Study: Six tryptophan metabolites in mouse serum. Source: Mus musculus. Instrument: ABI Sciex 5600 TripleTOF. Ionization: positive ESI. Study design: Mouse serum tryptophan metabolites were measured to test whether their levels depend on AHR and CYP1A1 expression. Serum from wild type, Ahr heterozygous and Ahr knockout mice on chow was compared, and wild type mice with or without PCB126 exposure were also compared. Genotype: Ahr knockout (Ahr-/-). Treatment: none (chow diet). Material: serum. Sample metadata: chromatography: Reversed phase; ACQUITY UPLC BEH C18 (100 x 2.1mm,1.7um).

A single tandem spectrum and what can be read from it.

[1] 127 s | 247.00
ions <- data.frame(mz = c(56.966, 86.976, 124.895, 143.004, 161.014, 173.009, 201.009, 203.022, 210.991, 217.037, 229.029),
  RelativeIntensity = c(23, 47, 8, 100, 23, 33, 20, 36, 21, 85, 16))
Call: Likely inorganic or metal-containing ion. A better scan would help confirm this.
